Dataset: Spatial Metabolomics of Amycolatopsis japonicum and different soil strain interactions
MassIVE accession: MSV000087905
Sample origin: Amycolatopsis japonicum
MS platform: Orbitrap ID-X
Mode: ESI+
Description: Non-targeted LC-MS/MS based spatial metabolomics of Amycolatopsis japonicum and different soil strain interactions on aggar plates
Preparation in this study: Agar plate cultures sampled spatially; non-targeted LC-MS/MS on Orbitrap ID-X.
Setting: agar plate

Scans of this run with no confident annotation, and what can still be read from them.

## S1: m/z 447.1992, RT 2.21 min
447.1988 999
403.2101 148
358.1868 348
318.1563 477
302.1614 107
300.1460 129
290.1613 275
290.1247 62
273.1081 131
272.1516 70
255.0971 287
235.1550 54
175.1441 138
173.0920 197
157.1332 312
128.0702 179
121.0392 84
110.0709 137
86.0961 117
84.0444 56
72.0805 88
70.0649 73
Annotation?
Neutral losses: C5H7NO3 to 318.1563. Candidate ion formulas, none certain: C20H27N6O6+ 0.69. The first would be C20H26N6O6 as [M+H]+. Assuming C20H27N6O6+: fragments: 403.2101 C19H27N6O4+, 358.1868 C18H24N5O3+, 318.1563 C15H20N5O3+, 302.1614 C15H20N5O2+, 300.1460 C15H18N5O2+, 290.1613 C14H20N5O2+, 290.1247 C13H16N5O3+, 273.1081 C11H17N2O6+, 255.0971 C11H15N2O5+, 235.1550 C12H19N4O+, 175.1441 C8H19N2O2+, 173.0920 C7H13N2O3+, 157.1332 C8H17N2O+, 128.0702 C6H10NO2+, 121.0392 C6H5N2O+, 110.0709 C5H8N3+, 86.0961 C5H12N+, 84.0444 C4H6NO+, 72.0805 C4H10N+, 70.0649 C4H8N+.

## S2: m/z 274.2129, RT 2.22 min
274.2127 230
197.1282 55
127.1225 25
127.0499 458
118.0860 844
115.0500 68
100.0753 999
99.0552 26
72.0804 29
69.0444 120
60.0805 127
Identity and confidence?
Tentative composition C13H28N3O3+.
Assigned peaks: 274.2127 = precursor | 197.1282 = C10H17N2O2+ | 127.0499 = C5H7N2O2+ | 118.0860 = C5H12NO2+ | 115.0500 = C4H7N2O2+ | 100.0753 = C5H10NO+ | 69.0444 = C3H5N2+ | 60.0805 = C3H10N+

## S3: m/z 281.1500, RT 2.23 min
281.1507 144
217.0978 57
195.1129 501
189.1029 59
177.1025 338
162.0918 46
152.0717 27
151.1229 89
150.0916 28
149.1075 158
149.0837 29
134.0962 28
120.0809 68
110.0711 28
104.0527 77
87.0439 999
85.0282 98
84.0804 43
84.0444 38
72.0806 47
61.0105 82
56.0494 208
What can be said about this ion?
Tentative composition C14H21N2O4+. This ion alone may not settle the call.
Assigned peaks: 281.1507 = precursor | 217.0978 = C12H13N2O2+ | 195.1129 = C10H15N2O2+ | 189.1029 = C11H13N2O+ | 177.1025 = C10H13N2O+ | 162.0918 = C10H12NO+ | 151.1229 = C9H15N2+ | 149.1075 = C9H13N2+ | 120.0809 = C8H10N+ | 87.0439 = C4H7O2+ | 85.0282 = C4H5O2+ | 84.0804 = C5H10N+ | 72.0806 = C4H10N+ | 56.0494 = C3H6N+

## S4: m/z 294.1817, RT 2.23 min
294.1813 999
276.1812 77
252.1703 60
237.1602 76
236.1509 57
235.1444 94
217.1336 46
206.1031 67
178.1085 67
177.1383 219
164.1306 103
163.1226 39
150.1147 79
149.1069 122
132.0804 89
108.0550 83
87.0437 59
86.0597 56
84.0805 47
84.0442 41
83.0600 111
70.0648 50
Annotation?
Tentative composition C15H24N3O3+.
Assigned peaks: 294.1813 = precursor | 252.1703 = C13H22N3O2+ | 237.1602 = C13H21N2O2+ | 236.1509 = C13H20N2O2+• | 235.1444 = C13H19N2O2+ | 217.1336 = C13H17N2O+ | 177.1383 = C11H17N2+ | 164.1306 = C10H16N2+• | 163.1226 = C10H15N2+ | 150.1147 = C9H14N2+• | 149.1069 = C9H13N2+ | 132.0804 = C9H10N+ | 108.0550 = C5H6N3+ | 87.0437 = C4H7O2+ | 86.0597 = C4H8NO+ | 84.0805 = C5H10N+ | 84.0442 = C4H6NO+ | 83.0600 = C4H7N2+ | 70.0648 = C4H8N+

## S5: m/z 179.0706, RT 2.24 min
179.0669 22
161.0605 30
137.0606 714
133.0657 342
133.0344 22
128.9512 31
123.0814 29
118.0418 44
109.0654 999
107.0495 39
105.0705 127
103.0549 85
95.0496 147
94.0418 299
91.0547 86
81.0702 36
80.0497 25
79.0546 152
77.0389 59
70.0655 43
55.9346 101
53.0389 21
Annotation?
Ion C10H11O3+, likely [M+H]+ of C10H10O3; structure open.
Assigned peaks: 133.0657 = C9H9O+ | 109.0654 = C7H9O+ | 105.0705 = C8H9+ | 103.0549 = C8H7+ | 95.0496 = C6H7O+ | 94.0418 = C6H6O+• | 91.0547 = C7H7+ | 79.0546 = C6H7+ | 77.0389 = C6H5+

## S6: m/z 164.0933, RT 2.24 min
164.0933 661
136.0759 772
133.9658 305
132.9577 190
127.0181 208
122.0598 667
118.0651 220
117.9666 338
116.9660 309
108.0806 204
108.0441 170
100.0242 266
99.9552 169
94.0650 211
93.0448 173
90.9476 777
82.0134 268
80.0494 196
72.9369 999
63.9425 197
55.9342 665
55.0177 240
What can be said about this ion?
By mass alone: 136.0759 C8H10NO+, 122.0598 C7H8NO+, 118.0651 C8H8N+, 108.0806 C7H10N+, 108.0441 C6H6NO+, 94.0650 C6H8N+, 93.0448 C5H5N2+. Often a marker: 136.0759 (tyrosine immonium); isomers are possible.

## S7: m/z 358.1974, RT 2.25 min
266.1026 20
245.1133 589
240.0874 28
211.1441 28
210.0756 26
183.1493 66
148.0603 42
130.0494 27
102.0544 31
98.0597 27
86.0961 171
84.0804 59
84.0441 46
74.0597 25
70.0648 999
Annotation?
Tentatively Ile-Pro-Glu, CCC(C)C(N)C(=O)N1CCCC1C(=O)NC(CCC(=O)O)C(=O)O or a related isomer (C16H27N3O6, [M+H]+).
Assigned peaks: 245.1133 = C10H17N2O5+ | 183.1493 = C10H19N2O+ | 148.0603 = C5H10NO4+ | 86.0961 = C5H12N+ | 84.0804 = C5H10N+ | 84.0441 = C4H6NO+ | 70.0648 = C4H8N+
Ranked candidates for C16H27N3O6 [M+H]+: Ile-Pro-Glu, CCC(C)C(N)C(=O)N1CCCC1C(=O)NC(CCC(=O)O)C(=O)O (13%) | Leu-Pro-Glu, CC(C)CC(N)C(=O)N1CCCC1C(=O)NC(CCC(=O)O)C(=O)O (10%) | not listed (77%)

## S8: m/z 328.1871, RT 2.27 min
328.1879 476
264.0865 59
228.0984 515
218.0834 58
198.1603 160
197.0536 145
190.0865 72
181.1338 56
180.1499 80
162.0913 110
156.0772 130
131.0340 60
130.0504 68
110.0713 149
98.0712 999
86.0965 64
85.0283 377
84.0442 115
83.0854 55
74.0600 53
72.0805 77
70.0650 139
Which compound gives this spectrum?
Tentative composition C15H26N3O5+.
Assigned peaks: 328.1879 = precursor | 228.0984 = C9H14N3O4+ | 198.1603 = C10H20N3O+ | 181.1338 = C10H17N2O+ | 180.1499 = C10H18N3+ | 162.0913 = C10H12NO+ | 156.0772 = C6H10N3O2+ | 131.0340 = C5H7O4+ | 130.0504 = C5H8NO3+ | 110.0713 = C5H8N3+ | 98.0712 = C4H8N3+ | 86.0965 = C5H12N+ | 85.0283 = C4H5O2+ | 84.0442 = C4H6NO+ | 83.0854 = C6H11+ | 74.0600 = C3H8NO+ | 72.0805 = C4H10N+ | 70.0650 = C4H8N+

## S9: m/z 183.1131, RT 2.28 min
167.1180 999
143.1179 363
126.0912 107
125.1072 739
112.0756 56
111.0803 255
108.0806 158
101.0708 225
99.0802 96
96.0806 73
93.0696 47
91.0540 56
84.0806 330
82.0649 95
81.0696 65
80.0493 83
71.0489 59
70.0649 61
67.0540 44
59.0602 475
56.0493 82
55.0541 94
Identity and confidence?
Tentative composition C9H15N2O2+. May be an in-source fragment.
Assigned peaks: 126.0912 = C7H12NO+ | 125.1072 = C7H13N2+ | 112.0756 = C6H10NO+ | 111.0803 = C7H11O+ | 108.0806 = C7H10N+ | 101.0708 = C4H9N2O+ | 99.0802 = C6H11O+ | 96.0806 = C6H10N+ | 93.0696 = C7H9+ | 91.0540 = C7H7+ | 84.0806 = C5H10N+ | 82.0649 = C5H8N+ | 81.0696 = C6H9+ | 80.0493 = C5H6N+ | 71.0489 = C4H7O+ | 70.0649 = C4H8N+ | 67.0540 = C5H7+ | 59.0602 = C2H7N2+ | 56.0493 = C3H6N+ | 55.0541 = C4H7+

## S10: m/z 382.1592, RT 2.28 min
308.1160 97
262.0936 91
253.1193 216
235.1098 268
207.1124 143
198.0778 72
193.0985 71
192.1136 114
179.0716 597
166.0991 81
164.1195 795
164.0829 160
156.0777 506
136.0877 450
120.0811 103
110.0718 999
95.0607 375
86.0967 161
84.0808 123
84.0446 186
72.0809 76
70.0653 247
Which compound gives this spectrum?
By mass alone: 120.0811 C8H10N+, 95.0607 C5H7N2+, 86.0967 C5H12N+, 84.0808 C5H10N+, 84.0446 C4H6NO+, 72.0809 C4H10N+, 70.0653 C4H8N+. Often a marker: 86.0967 (leucine or isoleucine immonium), 84.0446 (glutamate or glutamine fragment), 70.0653 (proline immonium); isomers are possible.

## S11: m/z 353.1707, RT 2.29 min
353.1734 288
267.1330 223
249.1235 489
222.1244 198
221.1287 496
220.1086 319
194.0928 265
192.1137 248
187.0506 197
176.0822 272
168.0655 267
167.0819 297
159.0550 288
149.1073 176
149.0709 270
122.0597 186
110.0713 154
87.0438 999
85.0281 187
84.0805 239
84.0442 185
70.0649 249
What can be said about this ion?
Tentative composition C17H25N2O6+.
Assigned peaks: 353.1734 = precursor | 267.1330 = C13H19N2O4+ | 249.1235 = C13H17N2O3+ | 222.1244 = C13H18O3+• | 221.1287 = C12H17N2O2+ | 220.1086 = C13H16O3+• | 194.0928 = C11H14O3+• | 192.1137 = C12H16O2+• | 187.0506 = C10H7N2O2+ | 176.0822 = C11H12O2+• | 168.0655 = C8H10NO3+ | 167.0819 = C8H11N2O2+ | 159.0550 = C9H7N2O+ | 149.1073 = C9H13N2+ | 149.0709 = C8H9N2O+ | 122.0597 = C7H8NO+ | 87.0438 = C4H7O2+ | 85.0281 = C4H5O2+ | 84.0805 = C5H10N+ | 84.0442 = C4H6NO+ | 70.0649 = C4H8N+
Ranked candidates for C17H24N2O6 [M+H]+: COc1ccc(NC(C)=O)cc1N(CCOC(C)=O)CCOC(C)=O (38%) | not listed (62%)

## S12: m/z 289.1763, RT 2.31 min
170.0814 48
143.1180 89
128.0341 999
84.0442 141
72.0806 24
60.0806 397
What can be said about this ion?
Tentative composition C13H25N2O5+.
Assigned peaks: 170.0814 = C8H12NO3+ | 143.1180 = C7H15N2O+ | 128.0341 = C5H6NO3+ | 84.0442 = C4H6NO+ | 60.0806 = C3H10N+

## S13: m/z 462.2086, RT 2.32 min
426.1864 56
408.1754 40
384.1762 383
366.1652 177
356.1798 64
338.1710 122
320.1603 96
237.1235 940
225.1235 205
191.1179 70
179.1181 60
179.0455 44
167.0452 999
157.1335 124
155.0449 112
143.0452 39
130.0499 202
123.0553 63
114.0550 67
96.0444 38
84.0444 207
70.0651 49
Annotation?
Candidate ion formulas, none certain: C19H32N3O10+ 0.64. The first would be C19H31N3O10 as [M+H]+. Assuming C19H32N3O10+: main product ions: 426.1864 C19H28N3O8+, 408.1754 C19H26N3O7+, 384.1762 C17H26N3O7+, 366.1652 C17H24N3O6+, 338.1710 C16H24N3O5+, 320.1603 C16H22N3O4+, 237.1235 C12H17N2O3+, 225.1235 C11H17N2O3+, 191.1179 C11H15N2O+, 179.1181 C10H15N2O+, 179.0455 C8H7N2O3+, 167.0452 C7H7N2O3+, 157.1335 C8H17N2O+, 155.0449 C6H7N2O3+, 130.0499 C5H8NO3+, 123.0553 C6H7N2O+, 114.0550 C5H8NO2+, 84.0444 C4H6NO+, 70.0651 C4H8N+.

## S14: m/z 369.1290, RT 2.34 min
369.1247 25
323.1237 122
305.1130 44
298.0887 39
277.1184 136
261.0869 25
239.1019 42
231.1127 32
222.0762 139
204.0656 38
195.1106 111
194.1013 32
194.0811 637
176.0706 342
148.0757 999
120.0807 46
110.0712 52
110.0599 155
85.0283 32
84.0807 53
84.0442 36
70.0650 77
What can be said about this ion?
Tentative composition C16H21N2O8+.
Assigned peaks: 369.1247 = precursor | 323.1237 = C15H19N2O6+ | 305.1130 = C15H17N2O5+ | 277.1184 = C14H17N2O4+ | 239.1019 = C11H15N2O4+ | 222.0762 = C11H12NO4+ | 194.0811 = C10H12NO3+ | 176.0706 = C10H10NO2+ | 148.0757 = C9H10NO+ | 120.0807 = C8H10N+ | 110.0599 = C6H8NO+ | 84.0807 = C5H10N+ | 70.0650 = C4H8N+

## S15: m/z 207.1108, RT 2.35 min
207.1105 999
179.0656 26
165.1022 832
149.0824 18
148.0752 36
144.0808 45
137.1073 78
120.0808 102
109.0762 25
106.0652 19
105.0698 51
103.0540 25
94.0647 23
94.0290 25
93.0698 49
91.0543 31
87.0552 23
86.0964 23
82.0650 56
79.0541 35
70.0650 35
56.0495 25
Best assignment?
Ion C9H16N2NaO2+, likely [M+Na]+ of C9H16N2O2; structure open. This ion alone may not settle the call.
Assigned peaks: 207.1105 = precursor | 165.1022 = C9H13N2O+ | 148.0752 = C9H10NO+ | 137.1073 = C8H13N2+ | 120.0808 = C8H10N+ | 105.0698 = C8H9+ | 93.0698 = C7H9+ | 82.0650 = C5H8N+ | 79.0541 = C6H7+ | 70.0650 = C4H8N+

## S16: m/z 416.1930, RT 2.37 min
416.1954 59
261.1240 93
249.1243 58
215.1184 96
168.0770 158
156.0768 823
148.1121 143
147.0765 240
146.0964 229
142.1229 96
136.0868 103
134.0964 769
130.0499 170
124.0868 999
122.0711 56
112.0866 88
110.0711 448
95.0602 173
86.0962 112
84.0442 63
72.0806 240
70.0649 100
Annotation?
Ion C20H26N5O5+, likely [M+H]+ of C20H25N5O5; structure open. Likely class: Carboxylic acids and derivatives.
Assigned peaks: 416.1954 = precursor | 261.1240 = C14H17N2O3+ | 215.1184 = C13H15N2O+ | 168.0770 = C7H10N3O2+ | 156.0768 = C6H10N3O2+ | 148.1121 = C10H14N+ | 147.0765 = C5H11N2O3+ | 146.0964 = C10H12N+ | 142.1229 = C8H16NO+ | 136.0868 = C7H10N3+ | 134.0964 = C9H12N+ | 130.0499 = C5H8NO3+ | 124.0868 = C6H10N3+ | 122.0711 = C6H8N3+ | 112.0866 = C5H10N3+ | 110.0711 = C5H8N3+ | 95.0602 = C5H7N2+ | 86.0962 = C5H12N+ | 84.0442 = C4H6NO+ | 72.0806 = C4H10N+ | 70.0649 = C4H8N+

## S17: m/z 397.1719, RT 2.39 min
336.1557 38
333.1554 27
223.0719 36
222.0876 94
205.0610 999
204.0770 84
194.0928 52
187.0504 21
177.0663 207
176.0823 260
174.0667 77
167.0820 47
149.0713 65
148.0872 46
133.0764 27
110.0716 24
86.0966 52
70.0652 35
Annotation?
Ion C17H25N4O7+, likely [M+H]+ of C17H24N4O7; structure open. Likely class: Carboxylic acids and derivatives.
Assigned peaks: 222.0876 = C10H12N3O3+ | 205.0610 = C10H9N2O3+ | 204.0770 = C10H10N3O2+ | 194.0928 = C9H12N3O2+ | 177.0663 = C9H9N2O2+ | 176.0823 = C9H10N3O+ | 174.0667 = C9H8N3O+ | 167.0820 = C8H11N2O2+ | 149.0713 = C8H9N2O+ | 148.0872 = C8H10N3+ | 86.0966 = C5H12N+

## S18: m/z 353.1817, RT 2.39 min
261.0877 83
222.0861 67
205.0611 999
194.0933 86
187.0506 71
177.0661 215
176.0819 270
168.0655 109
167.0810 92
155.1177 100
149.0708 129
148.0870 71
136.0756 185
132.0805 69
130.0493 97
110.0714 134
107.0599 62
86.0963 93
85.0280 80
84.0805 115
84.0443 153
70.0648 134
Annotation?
Tentative composition C16H25N4O5+. This ion alone may not settle the call.
Assigned peaks: 261.0877 = C13H13N2O4+ | 205.0611 = C10H9N2O3+ | 187.0506 = C10H7N2O2+ | 177.0661 = C9H9N2O2+ | 176.0819 = C9H10N3O+ | 168.0655 = C8H10NO3+ | 167.0810 = C8H11N2O2+ | 155.1177 = C8H15N2O+ | 149.0708 = C8H9N2O+ | 148.0870 = C8H10N3+ | 136.0756 = C8H10NO+ | 132.0805 = C9H10N+ | 130.0493 = C5H8NO3+ | 110.0714 = C5H8N3+ | 107.0599 = C6H7N2+ | 86.0963 = C5H12N+ | 85.0280 = C4H5O2+ | 84.0805 = C5H10N+ | 84.0443 = C4H6NO+ | 70.0648 = C4H8N+

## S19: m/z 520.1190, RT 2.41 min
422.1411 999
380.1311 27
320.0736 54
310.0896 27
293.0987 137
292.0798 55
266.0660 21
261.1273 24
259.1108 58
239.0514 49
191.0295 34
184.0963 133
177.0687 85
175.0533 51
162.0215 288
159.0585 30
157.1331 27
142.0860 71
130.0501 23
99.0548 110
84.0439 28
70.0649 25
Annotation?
Neutral losses: H3PO4 to 422.1411. By mass alone: 142.0860 C7H12NO2+, 99.0548 C4H7N2O+.

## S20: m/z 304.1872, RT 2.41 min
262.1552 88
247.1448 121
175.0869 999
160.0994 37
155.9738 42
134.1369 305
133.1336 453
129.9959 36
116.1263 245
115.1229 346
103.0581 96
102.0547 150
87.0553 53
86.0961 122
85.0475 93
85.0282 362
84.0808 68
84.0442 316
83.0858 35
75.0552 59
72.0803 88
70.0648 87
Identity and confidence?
Ion C13H26N3O5+, likely [M+H]+ of C13H25N3O5; structure open. This scan alone may not settle the call.
Assigned peaks: 175.0869 = C10H11N2O+ | 133.1336 = C6H17N2O+ | 115.1229 = C6H15N2+ | 102.0547 = C4H8NO2+ | 87.0553 = C3H7N2O+ | 86.0961 = C5H12N+ | 85.0282 = C4H5O2+ | 84.0808 = C5H10N+ | 84.0442 = C4H6NO+ | 75.0552 = C2H7N2O+ | 72.0803 = C4H10N+ | 70.0648 = C4H8N+
Ranked candidates for C13H25N3O5 [M+H]+: Ala-Thr-Leu, CC(C)CC(NC(=O)C(NC(=O)C(C)N)C(C)O)C(=O)O (9%) | Thr-Ala-Leu, CC(C)CC(NC(=O)C(C)NC(=O)C(N)C(C)O)C(=O)O (4%) | Ala-Thr-Ile, CCC(C)C(NC(=O)C(NC(=O)C(C)N)C(C)O)C(=O)O (3%) | not listed (84%)

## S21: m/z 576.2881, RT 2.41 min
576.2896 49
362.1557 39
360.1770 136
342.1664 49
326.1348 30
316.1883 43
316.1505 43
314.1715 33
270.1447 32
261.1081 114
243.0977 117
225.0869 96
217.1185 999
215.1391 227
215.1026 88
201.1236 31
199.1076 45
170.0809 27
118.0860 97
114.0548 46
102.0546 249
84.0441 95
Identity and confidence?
By mass alone: 118.0860 C5H12NO2+, 102.0546 C4H8NO2+, 84.0441 C4H6NO+.

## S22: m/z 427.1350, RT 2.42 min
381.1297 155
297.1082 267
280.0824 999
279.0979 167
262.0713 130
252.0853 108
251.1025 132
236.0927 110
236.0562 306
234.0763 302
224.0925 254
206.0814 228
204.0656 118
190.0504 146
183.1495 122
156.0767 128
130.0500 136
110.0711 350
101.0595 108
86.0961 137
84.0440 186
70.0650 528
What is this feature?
Ion C18H23N2O10+, likely [M+H]+ of C18H22N2O10; structure open. Likely class: Carboxylic acids and derivatives.
Assigned peaks: 381.1297 = C17H21N2O8+ | 297.1082 = C13H17N2O6+ | 280.0824 = C13H14NO6+ | 279.0979 = C13H15N2O5+ | 262.0713 = C13H12NO5+ | 251.1025 = C12H15N2O4+ | 234.0763 = C12H12NO4+ | 224.0925 = C11H14NO4+ | 206.0814 = C11H12NO3+ | 204.0656 = C11H10NO3+ | 190.0504 = C10H8NO3+ | 183.1495 = C10H19N2O+ | 130.0500 = C5H8NO3+ | 101.0595 = C5H9O2+ | 86.0961 = C5H12N+ | 84.0440 = C4H6NO+ | 70.0650 = C4H8N+
